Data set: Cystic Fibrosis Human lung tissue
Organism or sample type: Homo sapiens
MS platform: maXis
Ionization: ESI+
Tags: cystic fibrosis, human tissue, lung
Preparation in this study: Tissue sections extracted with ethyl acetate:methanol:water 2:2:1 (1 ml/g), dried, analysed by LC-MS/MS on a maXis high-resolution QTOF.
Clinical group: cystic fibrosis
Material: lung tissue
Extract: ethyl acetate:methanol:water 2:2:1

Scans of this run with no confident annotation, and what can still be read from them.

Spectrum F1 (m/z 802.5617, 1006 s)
above 50% of base peak: 146.980 184.071
10-50%: 601.513 623.492 790.567 794.590 800.610 802.571
below 10%: 124.998 185.075 186.073 441.239 465.236 602.494 607.500 621.486 633.511 [C39H69O6+] 731.500 [C43H72O7P+ loss of H9NO3] 747.484 748.496 757.489 768.574 769.582 780.544 782.575 784.576 785.562 791.549 792.577 795.595 796.578 798.599 799.541 799.606
Interpretation: Tentative composition C43H81NO10P+.

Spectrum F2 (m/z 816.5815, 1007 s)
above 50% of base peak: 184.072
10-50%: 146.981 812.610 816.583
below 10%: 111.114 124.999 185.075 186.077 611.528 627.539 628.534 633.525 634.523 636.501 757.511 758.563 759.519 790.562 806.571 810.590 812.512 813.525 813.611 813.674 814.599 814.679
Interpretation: Tentative composition C46H84NNaO7P+. Another ion of the same compound would help confirm this. Confidence 0.87.

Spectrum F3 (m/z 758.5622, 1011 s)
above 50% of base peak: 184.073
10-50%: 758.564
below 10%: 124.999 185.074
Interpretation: Probably PC 34:2, C42H80NO8P, as [M+H]+. This scan alone may not settle the call. Confidence 0.84.

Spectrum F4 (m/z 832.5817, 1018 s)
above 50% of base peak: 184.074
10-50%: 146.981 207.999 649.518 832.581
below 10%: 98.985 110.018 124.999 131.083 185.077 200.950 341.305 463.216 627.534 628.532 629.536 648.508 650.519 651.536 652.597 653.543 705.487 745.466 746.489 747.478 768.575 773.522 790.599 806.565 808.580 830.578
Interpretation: Tentative composition C46H84NNaO8P+. Class: Glycerophospholipids. Confidence 0.61.
